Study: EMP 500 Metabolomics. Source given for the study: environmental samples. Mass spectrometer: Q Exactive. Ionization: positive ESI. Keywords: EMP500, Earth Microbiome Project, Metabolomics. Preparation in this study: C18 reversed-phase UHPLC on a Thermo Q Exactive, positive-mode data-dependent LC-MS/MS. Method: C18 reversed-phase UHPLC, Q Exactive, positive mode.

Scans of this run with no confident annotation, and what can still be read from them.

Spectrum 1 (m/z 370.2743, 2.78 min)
73.0285 (1) (C3H5O2+)
79.0543 (2) (C6H7+)
84.0807 (1)
87.0441 (4) (C4H7O2+)
89.0597 (13)
100.1120 (1) (C6H14N+)
105.0699 (1) (C8H9+)
107.0854 (1) (C8H11+)
110.0967 (1) (C7H12N+)
120.0809 (1) (C8H10N+)
133.0858 (7)
134.0967 (1) (C9H12N+)
135.1044 (1)
148.1121 (1) (C10H14N+)
149.1202 (2) (C10H15N+•)
160.1122 (2) (C11H14N+)
162.1277 (15) (C11H16N+)
177.1135 (1)
190.1579 (3)
352.2644 (1) (C24H34NO+ (loss of H2O))
353.1379 (1)
370.2739 (100) (precursor)
Ion formula C24H36NO2+; adduct and structure open. A better scan would help confirm this.
Structure candidates for C24H35NO2 [M+H]+, most likely first: CC1(O)CC2(C)C(=O)CCC2C2CC=C3C=C(N4CCCC4)CCC3(C)C21 (12%); CC12CCC3C(CC=C4CC(O)CCC43C)C1CC(=CN1CCCC1)C2=O (11%); CC12CCC(N3CCCC3)=CC1=CCC1C2CCC2(C)C(C(=O)O)CCC12 (in silico) (4%); something else (73%)

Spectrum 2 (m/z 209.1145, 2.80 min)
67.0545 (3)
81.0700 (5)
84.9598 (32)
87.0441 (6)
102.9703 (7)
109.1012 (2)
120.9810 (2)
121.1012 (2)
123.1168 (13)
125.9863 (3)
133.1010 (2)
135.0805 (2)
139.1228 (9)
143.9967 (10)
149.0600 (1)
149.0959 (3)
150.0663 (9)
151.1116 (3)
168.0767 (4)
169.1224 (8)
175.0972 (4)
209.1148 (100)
Ion formula C10H18NaO3+; adduct and structure open. Another ion of the same compound would help confirm this.

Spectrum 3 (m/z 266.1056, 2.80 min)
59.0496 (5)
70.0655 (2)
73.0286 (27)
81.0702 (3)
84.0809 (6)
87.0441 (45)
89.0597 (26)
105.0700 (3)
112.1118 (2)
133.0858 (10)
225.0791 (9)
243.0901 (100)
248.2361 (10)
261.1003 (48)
Small ions: 133.0858 C6H13O3+, 89.0597 C4H9O2+, 87.0441 C4H7O2+, 84.0809 C5H10N+, 73.0286 C3H5O2+, 59.0496 C3H7O+.

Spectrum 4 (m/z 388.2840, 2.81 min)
70.0655 (9) (C4H8N+)
79.0543 (6) (C6H7+)
81.0699 (2) (C6H9+)
84.0807 (1) (C5H10N+)
86.0964 (4) (C5H12N+)
89.0597 (33)
93.0698 (4) (C7H9+)
95.0856 (4) (C7H11+)
105.0696 (2) (C8H9+)
107.0853 (9) (C8H11+)
110.0960 (2) (C7H12N+)
119.0845 (3)
121.1010 (4) (C9H13+)
133.0860 (23)
138.1277 (4) (C9H16N+)
145.1010 (1) (C11H13+)
147.1165 (4) (C11H15+)
177.1118 (5)
222.1495 (3) (C13H20NO2+)
320.2568 (2) (C20H34NO2+ (loss of C4H4O))
371.2276 (6)
388.2844 (100) (precursor)
Ion formula probably C24H38NO3+.

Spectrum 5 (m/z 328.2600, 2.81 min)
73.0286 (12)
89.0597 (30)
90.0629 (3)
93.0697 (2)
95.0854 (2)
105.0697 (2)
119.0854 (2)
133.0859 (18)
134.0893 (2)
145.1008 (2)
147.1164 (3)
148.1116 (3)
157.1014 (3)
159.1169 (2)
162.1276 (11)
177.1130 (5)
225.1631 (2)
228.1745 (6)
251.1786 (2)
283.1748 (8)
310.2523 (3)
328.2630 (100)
Ion formula probably C20H35NNaO+. Another ion of the same compound would help confirm this.

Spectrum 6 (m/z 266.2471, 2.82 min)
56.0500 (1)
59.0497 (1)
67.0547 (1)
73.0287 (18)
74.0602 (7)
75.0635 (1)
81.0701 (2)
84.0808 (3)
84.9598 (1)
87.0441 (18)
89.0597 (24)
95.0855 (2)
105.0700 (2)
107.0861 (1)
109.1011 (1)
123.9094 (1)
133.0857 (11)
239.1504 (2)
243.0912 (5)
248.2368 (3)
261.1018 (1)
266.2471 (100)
Ion formula probably C17H32NO+.

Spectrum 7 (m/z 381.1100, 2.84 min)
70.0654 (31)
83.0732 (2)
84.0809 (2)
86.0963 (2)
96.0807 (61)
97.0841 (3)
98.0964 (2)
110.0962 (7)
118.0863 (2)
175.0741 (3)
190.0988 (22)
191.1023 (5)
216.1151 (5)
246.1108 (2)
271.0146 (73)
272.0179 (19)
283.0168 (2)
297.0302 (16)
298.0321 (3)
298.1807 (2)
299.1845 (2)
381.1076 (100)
Small ions: 110.0962 C7H12N+, 96.0807 C6H10N+, 70.0654 C4H8N+.

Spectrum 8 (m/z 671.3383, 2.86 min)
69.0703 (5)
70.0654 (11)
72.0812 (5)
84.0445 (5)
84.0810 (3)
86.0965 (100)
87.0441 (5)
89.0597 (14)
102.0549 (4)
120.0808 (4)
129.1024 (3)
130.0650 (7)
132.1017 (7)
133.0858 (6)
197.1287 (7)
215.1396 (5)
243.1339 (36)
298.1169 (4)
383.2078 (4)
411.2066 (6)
Tentative formulas, best first: C32H51N2O13+ (96% of fragment height). Small ions: 133.0858 C6H13O3+, 130.0650 C9H8N+, 89.0597 C4H9O2+, 86.0965 C5H12N+, 84.0445 C4H6NO+, 70.0654 C4H8N+.

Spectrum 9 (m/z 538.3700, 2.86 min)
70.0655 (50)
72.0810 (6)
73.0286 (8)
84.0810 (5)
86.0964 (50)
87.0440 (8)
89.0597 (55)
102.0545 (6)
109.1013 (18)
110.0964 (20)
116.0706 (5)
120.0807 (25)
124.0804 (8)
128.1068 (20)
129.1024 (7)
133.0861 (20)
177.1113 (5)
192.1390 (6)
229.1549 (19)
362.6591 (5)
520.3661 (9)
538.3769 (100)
Small ions: 133.0861 C6H13O3+, 129.1024 C6H13N2O+, 120.0807 C8H10N+, 116.0706 C5H10NO2+, 110.0964 C7H12N+, 109.1013 C8H13+, 102.0545 C4H8NO2+, 89.0597 C4H9O2+, 87.0440 C4H7O2+, 86.0964 C5H12N+, 84.0810 C5H10N+, 73.0286 C3H5O2+, 72.0810 C4H10N+, 70.0655 C4H8N+.

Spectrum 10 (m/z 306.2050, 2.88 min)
67.0545 (2)
81.0700 (5) (C6H9+)
84.0809 (5) (C5H10N+)
87.0441 (6) (C4H7O2+)
95.0857 (2)
102.0550 (5) (C4H8NO2+)
105.0699 (67) (C8H9+)
107.0855 (5) (C8H11+)
109.1011 (6) (C8H13+)
146.0967 (6) (C10H12N+)
192.1018 (100) (C11H14NO2+)
193.1050 (5)
243.0899 (35)
246.2199 (10)
260.2003 (3)
261.1010 (20)
264.2321 (6)
288.2320 (3)
306.2063 (11) (precursor)
Ion C18H28NO3+, likely [M+H]+ of C18H27NO3; structure open.

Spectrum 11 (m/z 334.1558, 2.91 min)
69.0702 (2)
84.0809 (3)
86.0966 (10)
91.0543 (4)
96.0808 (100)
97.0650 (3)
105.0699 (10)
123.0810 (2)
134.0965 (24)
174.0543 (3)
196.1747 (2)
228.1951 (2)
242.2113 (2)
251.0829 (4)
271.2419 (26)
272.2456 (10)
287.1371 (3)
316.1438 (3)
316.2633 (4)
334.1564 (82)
Tentative formulas, best first: C17H21FN3O3+ (66% of fragment height); C18H25NO3P+ (66% of fragment height). Small ions: 134.0965 C9H12N+, 105.0699 C8H9+, 96.0808 C6H10N+, 86.0966 C5H12N+.

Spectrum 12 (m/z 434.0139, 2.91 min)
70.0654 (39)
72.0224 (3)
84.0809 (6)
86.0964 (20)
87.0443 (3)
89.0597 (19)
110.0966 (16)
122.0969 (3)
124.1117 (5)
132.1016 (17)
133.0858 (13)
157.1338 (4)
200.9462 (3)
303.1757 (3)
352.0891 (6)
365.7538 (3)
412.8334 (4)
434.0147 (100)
Tentative formulas, best first: C11H17NO13PS+ (76% of fragment height). Small ions: 157.1338 C8H17N2O+, 124.1117 C8H14N+, 122.0969 C8H12N+, 110.0966 C7H12N+, 89.0597 C4H9O2+, 87.0443 C4H7O2+, 86.0964 C5H12N+, 84.0809 C5H10N+, 70.0654 C4H8N+.

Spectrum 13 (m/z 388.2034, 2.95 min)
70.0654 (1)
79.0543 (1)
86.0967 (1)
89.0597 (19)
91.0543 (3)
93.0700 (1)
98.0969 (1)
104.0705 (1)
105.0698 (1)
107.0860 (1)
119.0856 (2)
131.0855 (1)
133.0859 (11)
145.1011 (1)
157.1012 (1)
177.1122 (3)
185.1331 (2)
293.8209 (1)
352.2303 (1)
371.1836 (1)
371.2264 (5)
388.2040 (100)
Small ions: 133.0859 C6H13O3+, 119.0856 C9H11+, 93.0700 C7H9+, 91.0543 C7H7+, 89.0597 C4H9O2+.

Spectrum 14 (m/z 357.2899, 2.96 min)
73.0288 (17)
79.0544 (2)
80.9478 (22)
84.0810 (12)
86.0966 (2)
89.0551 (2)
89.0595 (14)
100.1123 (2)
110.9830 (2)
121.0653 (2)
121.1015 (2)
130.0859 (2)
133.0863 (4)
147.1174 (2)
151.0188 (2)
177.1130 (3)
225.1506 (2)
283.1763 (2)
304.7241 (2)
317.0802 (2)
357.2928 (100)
Small ions: 147.1174 C11H15+, 133.0863 C6H13O3+, 121.1015 C9H13+, 121.0653 C8H9O+, 100.1123 C6H14N+, 89.0595 C4H9O2+, 86.0966 C5H12N+, 84.0810 C5H10N+, 79.0544 C6H7+, 73.0288 C3H5O2+.

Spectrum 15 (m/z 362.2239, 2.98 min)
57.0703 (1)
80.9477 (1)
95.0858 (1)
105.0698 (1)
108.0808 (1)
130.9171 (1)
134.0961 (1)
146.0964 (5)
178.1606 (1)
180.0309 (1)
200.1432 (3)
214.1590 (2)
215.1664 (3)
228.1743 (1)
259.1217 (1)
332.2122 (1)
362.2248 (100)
Tentative formulas, best first: C21H33NO2P+ (78% of fragment height); C23H28N3O+ (83% of fragment height). If right, neutral C21H32NO2P, [M+H]+. Small ions: 146.0964 C10H12N+, 134.0961 C9H12N+, 108.0808 C7H10N+, 105.0698 C8H9+, 95.0858 C7H11+, 57.0703 C4H9+.
